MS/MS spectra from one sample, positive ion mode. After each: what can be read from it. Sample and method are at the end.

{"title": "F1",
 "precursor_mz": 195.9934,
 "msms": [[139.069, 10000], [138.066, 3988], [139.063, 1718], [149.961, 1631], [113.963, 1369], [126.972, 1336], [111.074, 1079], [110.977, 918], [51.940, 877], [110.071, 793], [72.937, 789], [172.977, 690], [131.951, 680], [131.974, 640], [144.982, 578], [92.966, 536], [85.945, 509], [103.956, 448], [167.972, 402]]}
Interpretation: Likely inorganic or metal-containing ion. Observed at 244 s.

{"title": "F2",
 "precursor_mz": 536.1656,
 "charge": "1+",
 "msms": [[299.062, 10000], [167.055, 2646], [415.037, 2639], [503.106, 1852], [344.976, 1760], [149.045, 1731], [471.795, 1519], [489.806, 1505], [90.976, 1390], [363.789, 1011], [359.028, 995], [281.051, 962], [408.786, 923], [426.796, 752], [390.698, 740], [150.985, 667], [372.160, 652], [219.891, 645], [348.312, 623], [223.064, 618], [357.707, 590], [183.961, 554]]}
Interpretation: Likely siloxane background ion. Observed at 245 s.

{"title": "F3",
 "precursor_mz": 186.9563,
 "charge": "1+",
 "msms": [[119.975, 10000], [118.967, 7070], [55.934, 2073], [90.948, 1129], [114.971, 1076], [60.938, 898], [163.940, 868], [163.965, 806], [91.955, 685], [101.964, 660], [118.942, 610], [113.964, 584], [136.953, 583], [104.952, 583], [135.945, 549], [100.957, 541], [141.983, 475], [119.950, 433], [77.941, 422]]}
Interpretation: Likely inorganic or metal-containing ion. Observed at 247 s.

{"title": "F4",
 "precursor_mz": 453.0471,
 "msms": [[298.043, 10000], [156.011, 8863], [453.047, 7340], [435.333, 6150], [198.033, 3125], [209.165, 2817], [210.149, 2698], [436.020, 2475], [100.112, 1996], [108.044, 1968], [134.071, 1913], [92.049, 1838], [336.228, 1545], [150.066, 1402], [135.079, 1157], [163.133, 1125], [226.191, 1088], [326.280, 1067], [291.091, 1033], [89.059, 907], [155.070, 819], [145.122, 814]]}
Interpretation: Losses from the precursor: NH3 to 436.020. Fragments with one fitting formula: 163.133 C8H19O3+, 155.070 C8H11O3+, 145.122 C8H17O2+, 134.071 C7H8N3+, 108.044 C6H6NO+, 100.112 C6H14N+, 92.049 C6H6N+, 89.059 C4H9O2+. Observed at 247 s.

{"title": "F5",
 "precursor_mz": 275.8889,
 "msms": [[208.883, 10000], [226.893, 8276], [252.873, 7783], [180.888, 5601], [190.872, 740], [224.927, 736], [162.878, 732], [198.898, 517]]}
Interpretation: Likely inorganic or metal-containing ion. Observed at 248 s.

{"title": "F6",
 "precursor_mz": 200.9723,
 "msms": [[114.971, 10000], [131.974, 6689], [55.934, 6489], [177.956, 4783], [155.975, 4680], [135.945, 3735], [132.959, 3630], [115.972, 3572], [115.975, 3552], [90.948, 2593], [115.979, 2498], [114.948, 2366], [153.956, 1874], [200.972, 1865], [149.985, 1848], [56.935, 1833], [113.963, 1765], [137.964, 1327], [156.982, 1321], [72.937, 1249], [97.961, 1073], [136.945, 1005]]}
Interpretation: Likely inorganic or metal-containing ion. Observed at 252 s.

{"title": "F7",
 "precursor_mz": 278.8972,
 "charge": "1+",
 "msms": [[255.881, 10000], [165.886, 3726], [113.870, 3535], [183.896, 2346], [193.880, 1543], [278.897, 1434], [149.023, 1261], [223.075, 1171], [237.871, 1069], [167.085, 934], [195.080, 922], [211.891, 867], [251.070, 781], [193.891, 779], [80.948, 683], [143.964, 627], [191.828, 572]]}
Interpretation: Likely inorganic or metal-containing ion. Observed at 258 s.

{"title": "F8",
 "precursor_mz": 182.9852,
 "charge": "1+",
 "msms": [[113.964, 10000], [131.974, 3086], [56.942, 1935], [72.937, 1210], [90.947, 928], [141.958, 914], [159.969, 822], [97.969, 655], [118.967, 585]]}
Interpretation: Likely inorganic or metal-containing ion. Observed at 259 s.

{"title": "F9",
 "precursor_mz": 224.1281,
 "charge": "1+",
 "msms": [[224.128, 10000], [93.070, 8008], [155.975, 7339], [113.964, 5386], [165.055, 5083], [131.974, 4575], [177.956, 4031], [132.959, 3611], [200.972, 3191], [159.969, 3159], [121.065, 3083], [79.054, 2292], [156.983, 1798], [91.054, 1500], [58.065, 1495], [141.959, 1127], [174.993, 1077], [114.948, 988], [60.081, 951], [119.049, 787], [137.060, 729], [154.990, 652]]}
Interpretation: Composition C12H18NO3+; not identified further. Some main peaks are unassigned, so the spectrum may be mixed. Observed at 261 s.

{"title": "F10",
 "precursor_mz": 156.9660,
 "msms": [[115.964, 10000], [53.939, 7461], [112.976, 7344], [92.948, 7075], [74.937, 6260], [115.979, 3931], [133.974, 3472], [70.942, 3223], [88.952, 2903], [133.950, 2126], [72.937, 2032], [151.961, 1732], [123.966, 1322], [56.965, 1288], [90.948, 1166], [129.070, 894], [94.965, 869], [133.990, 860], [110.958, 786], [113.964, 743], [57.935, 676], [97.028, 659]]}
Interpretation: Likely inorganic or metal-containing ion. Observed at 262 s.

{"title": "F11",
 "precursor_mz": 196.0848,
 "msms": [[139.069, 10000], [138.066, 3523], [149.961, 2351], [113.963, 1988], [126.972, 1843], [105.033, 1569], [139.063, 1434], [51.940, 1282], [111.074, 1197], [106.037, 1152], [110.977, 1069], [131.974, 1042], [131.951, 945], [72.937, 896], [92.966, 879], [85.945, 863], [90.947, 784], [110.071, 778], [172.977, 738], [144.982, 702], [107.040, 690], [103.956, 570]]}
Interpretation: No annotation. Observed at 264 s.

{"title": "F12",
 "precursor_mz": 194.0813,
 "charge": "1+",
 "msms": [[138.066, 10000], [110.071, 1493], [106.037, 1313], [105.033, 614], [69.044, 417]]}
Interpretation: Composition C10H12NO3+; not identified further. This ion alone may not settle the call. Observed at 264 s.

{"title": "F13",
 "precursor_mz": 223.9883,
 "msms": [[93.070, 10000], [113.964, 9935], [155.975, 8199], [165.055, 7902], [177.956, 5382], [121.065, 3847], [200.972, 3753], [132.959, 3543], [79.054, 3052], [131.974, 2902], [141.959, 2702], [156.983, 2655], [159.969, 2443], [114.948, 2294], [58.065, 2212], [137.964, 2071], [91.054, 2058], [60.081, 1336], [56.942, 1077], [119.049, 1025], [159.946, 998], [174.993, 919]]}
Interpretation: Likely inorganic or metal-containing ion. Observed at 273 s.

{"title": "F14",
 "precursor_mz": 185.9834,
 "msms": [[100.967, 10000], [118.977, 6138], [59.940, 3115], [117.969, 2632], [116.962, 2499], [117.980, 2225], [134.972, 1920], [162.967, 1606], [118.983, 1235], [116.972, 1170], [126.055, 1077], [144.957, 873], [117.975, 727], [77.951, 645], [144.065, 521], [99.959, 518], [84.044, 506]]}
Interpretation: Likely inorganic or metal-containing ion. Observed at 277 s.

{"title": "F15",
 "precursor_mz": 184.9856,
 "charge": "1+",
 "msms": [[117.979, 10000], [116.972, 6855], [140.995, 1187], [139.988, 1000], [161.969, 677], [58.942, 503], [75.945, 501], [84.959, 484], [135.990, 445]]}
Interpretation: Likely inorganic or metal-containing ion. Observed at 277 s.

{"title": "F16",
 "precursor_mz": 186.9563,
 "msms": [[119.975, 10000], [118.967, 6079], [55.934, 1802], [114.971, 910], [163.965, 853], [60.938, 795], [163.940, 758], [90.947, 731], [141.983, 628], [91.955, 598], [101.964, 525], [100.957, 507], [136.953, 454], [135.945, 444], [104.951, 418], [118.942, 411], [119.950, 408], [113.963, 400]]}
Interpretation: Likely inorganic or metal-containing ion. Observed at 277 s.

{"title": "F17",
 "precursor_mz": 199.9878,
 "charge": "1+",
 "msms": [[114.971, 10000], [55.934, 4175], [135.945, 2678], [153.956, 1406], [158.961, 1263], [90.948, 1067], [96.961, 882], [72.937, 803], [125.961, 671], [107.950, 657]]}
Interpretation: Likely inorganic or metal-containing ion. Observed at 281 s.

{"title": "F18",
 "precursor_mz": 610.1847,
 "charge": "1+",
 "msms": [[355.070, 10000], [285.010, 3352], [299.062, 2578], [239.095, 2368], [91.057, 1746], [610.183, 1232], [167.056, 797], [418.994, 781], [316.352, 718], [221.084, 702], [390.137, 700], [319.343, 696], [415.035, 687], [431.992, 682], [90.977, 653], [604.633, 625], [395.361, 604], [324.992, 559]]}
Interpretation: Likely siloxane background ion. Observed at 281 s.

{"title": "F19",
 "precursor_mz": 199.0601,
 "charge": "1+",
 "msms": [[139.039, 10000, "C7H7O3+ loss of C2H4O2"], [111.044, 7412, "C6H7O2+ loss of C3H4O3"], [74.096, 1974], [83.049, 1931, "C5H7O+"], [167.034, 1136, "C8H7O4+ loss of CH4O"], [125.023, 948, "C6H5O3+ loss of C3H6O2"], [101.060, 730, "C5H9O2+ loss of C4H2O3"], [129.054, 694, "C6H9O3+ loss of C3H2O2"], [100.075, 651], [171.065, 594, "C8H11O4+ loss of CO"], [95.049, 532, "C6H7O+"], [68.025, 470], [199.060, 467, "C9H11O5+ (precursor)"], [181.115, 455]]}
Interpretation: C9H11O5+; most likely C9H10O5 as [M+H]+. No structure assigned. Observed at 283 s.

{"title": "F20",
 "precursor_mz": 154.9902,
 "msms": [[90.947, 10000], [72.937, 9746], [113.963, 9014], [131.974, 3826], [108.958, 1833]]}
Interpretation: Likely inorganic or metal-containing ion. Observed at 283 s.

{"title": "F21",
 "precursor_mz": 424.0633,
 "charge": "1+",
 "msms": [[424.063, 10000, "C17H18N3O6S2+ (precursor)"], [156.011, 9854, "C6H6NO2S+"], [256.021, 7461, "C9H10N3O2S2+"], [269.059, 6948, "C11H13N2O4S+"], [169.049, 4243, "C8H9O4+"], [101.017, 2502, "C3H5N2S+"], [237.033, 2230, "C10H9N2O3S+"], [268.051, 2026, "C11H12N2O4S+•"], [108.044, 1669, "C6H6NO+"], [251.048, 1354, "C11H11N2O3S+"], [92.049, 1174, "C6H6N+"], [267.043, 667, "C11H11N2O4S+"], [154.026, 504]]}
Interpretation: C17H18N3O6S2+; most likely C17H17N3O6S2 as [M+H]+. No structure assigned. Observed at 284 s.

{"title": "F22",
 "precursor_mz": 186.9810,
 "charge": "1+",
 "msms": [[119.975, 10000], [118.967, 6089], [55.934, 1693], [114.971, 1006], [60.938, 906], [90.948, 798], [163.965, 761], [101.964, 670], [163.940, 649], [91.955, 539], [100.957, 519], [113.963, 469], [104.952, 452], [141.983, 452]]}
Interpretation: Likely inorganic or metal-containing ion. Observed at 285 s.

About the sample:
Acquired on: Orbitrap Fusion Lumos
Run details: run type: pooled QC; method: positive mode, MS2, Orbitrap Fusion Lumos
Project: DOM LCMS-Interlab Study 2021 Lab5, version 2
